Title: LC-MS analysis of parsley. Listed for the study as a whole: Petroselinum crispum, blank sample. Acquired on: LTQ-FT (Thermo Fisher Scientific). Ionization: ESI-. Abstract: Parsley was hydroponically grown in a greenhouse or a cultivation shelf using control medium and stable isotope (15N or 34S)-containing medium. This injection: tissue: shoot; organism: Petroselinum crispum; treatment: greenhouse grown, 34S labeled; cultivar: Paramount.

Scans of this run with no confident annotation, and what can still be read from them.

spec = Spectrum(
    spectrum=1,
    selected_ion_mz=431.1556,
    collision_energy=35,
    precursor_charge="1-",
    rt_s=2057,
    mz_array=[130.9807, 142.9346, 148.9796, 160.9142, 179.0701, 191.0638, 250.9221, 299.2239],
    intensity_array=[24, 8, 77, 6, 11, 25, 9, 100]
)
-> Composition C19H27O11-; not identified further. This scan alone may not settle the call. Some main peaks are unassigned, so the spectrum may be mixed.

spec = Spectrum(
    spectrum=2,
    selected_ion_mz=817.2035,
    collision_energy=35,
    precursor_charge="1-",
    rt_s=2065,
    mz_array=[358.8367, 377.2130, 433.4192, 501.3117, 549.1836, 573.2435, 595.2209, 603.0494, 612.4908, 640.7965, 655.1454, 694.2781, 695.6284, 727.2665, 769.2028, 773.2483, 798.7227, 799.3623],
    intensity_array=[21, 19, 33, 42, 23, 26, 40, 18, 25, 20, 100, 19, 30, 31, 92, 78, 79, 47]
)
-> Composition C34H41O23-; not identified further. Some main peaks are unassigned, so the spectrum may be mixed.

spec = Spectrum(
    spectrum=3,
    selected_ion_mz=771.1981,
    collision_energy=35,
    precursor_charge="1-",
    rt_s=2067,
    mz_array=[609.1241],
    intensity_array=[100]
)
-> Composition C33H39O21-; not identified further. This scan alone may not settle the call. Confidence 0.90.
Peaks:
- 609.1241 C30H25O14-

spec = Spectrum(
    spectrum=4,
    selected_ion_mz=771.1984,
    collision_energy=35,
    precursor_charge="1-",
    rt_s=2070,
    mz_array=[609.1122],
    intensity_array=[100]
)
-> Composition C33H39O21-; not identified further. This scan alone may not settle the call. Confidence 0.91.
Peaks:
- 609.1122 C26H25O17-

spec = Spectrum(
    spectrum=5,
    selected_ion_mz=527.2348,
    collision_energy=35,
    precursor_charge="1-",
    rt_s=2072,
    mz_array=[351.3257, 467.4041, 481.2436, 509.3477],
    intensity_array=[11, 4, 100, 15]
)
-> Ion formula probably C22H39O14-. This scan alone may not settle the call. Some main peaks are unassigned, so the spectrum may be mixed.

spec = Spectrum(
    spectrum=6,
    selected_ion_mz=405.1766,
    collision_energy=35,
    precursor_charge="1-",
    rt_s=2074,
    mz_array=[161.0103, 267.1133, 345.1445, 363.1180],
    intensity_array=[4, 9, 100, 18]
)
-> Composition C18H29O10-; not identified further. This scan alone may not settle the call. Some main peaks are unassigned, so the spectrum may be mixed.

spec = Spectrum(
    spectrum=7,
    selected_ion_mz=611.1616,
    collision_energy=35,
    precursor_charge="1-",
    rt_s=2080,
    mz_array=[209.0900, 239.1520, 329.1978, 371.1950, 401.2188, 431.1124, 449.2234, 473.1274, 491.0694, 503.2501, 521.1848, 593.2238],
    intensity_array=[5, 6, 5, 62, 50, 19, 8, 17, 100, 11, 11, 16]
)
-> Composition C27H31O16-; not identified further. This scan alone may not settle the call. Some main peaks are unassigned, so the spectrum may be mixed.

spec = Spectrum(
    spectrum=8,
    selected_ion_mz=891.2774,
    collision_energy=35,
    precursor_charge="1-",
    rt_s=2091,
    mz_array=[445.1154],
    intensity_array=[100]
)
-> Ion formula probably C38H51O24-. Confidence 0.85.
Peaks:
- 445.1154 C22H21O10-

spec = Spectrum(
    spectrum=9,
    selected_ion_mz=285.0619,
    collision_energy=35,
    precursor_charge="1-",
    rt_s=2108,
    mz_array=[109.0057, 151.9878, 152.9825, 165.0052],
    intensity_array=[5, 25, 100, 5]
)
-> Ion formula probably C12H13O8-. Confidence 0.58.

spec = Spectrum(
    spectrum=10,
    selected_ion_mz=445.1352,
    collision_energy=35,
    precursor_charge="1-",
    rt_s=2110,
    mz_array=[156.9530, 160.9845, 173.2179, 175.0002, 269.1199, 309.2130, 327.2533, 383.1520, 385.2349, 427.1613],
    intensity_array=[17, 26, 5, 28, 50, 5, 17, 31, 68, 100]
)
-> Composition C19H25O12-; not identified further. This scan alone may not settle the call. Some main peaks are unassigned, so the spectrum may be mixed.

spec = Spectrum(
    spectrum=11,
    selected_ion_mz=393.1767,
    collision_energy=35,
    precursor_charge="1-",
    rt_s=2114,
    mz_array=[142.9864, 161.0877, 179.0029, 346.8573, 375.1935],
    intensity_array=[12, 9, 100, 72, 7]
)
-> Ion formula probably C17H29O10-. This scan alone may not settle the call.

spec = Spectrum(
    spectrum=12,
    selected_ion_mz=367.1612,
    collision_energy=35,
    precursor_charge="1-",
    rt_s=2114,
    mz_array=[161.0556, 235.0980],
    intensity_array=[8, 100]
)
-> Composition C15H27O10-; not identified further. This scan alone may not settle the call. Confidence 0.96.
Peaks:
- 235.0980 C13H15O4-
Candidates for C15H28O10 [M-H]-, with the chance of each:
- 2-Butanol O-[b-Apiofuranosyl-(1->6)-b-glucopyranoside], CCC(C)OC1OC(COC2OCC(O)(CO)C2O)C(O)C(O)C1O 7%
- CC(C)COC1OC(COC2OCC(O)(CO)C2O)C(O)C(O)C1O 7%
- not listed 86%

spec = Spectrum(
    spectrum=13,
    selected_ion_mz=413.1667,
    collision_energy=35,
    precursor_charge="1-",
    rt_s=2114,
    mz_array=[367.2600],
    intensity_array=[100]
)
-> Composition C16H29O12-; not identified further. Another ion of the same compound would help confirm this. Some main peaks are unassigned, so the spectrum may be mixed.

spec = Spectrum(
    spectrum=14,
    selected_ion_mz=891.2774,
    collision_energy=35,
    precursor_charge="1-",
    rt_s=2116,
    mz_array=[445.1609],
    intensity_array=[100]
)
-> Likely formula C19H26O12 ([2M-H]-, ion C38H51O24-). Another ion of the same compound would help confirm this. Confidence 0.82.
Peaks:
- 445.1609 C34H21O-

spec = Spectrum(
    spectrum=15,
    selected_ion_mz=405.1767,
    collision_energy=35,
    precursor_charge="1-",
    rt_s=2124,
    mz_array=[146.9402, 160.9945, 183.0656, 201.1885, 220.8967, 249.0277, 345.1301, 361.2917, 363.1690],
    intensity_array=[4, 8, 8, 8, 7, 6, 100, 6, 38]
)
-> Ion formula probably C18H29O10-. Some main peaks are unassigned, so the spectrum may be mixed.

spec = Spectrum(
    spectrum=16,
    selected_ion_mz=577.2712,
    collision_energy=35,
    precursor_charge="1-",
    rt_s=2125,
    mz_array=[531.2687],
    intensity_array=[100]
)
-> Ion formula probably C36H37N2O5-. This scan alone may not settle the call.

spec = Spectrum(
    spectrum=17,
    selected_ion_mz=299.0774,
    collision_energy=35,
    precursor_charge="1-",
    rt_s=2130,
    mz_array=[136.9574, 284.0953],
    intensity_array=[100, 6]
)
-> Composition C13H15O8-; not identified further. This scan alone may not settle the call. Some main peaks are unassigned, so the spectrum may be mixed.

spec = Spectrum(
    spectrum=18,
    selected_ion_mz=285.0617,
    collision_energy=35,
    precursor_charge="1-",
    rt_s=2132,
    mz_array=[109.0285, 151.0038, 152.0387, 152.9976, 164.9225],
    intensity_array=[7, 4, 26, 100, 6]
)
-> Composition C12H13O8-; not identified further. This scan alone may not settle the call. Some main peaks are unassigned, so the spectrum may be mixed.

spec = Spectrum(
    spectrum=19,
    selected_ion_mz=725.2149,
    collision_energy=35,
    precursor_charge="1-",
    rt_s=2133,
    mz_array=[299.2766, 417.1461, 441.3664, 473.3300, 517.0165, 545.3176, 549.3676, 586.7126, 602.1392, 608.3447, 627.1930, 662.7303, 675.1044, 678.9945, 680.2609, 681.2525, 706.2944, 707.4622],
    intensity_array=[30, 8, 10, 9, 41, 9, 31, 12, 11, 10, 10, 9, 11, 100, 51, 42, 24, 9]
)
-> Ion formula probably C30H45O16S2-. Some main peaks are unassigned, so the spectrum may be mixed.

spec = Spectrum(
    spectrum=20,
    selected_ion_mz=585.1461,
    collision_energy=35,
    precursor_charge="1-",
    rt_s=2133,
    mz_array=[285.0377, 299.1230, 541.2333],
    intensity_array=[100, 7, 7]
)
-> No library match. Candidate ion formulas, none certain: C33H24F3N2O3S- (48% of fragment height).

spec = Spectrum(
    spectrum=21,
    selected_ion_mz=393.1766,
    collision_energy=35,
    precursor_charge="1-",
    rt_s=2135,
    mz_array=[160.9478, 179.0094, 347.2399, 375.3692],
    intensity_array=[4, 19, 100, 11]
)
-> Composition C17H29O10-; not identified further. This scan alone may not settle the call. Some main peaks are unassigned, so the spectrum may be mixed.

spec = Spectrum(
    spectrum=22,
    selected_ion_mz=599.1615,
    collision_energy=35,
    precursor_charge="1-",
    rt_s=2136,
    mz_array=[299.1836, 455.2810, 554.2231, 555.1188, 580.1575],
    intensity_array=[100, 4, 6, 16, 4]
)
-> Ion formula probably C26H31O16-. This scan alone may not settle the call.

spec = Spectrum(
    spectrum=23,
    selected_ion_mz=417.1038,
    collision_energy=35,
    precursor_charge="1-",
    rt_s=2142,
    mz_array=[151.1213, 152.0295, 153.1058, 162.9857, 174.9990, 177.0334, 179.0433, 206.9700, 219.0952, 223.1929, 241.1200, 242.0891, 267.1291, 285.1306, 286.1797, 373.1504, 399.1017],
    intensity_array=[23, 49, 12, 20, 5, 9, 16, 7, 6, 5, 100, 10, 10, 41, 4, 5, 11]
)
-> Composition C17H21O12-; not identified further. This scan alone may not settle the call. Some main peaks are unassigned, so the spectrum may be mixed.

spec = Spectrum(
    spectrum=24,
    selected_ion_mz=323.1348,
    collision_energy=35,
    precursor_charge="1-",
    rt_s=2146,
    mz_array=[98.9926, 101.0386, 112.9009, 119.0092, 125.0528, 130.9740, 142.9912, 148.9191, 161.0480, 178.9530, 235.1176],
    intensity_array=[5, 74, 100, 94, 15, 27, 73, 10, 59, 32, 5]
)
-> Composition C13H23O9-; not identified further. This scan alone may not settle the call. Some main peaks are unassigned, so the spectrum may be mixed.

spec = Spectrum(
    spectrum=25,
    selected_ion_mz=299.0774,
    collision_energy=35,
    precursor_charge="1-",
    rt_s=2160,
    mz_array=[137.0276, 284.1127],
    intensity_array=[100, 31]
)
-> Likely formula C13H16O8 ([M-H]-, ion C13H15O8-). Some main peaks are unassigned, so the spectrum may be mixed.
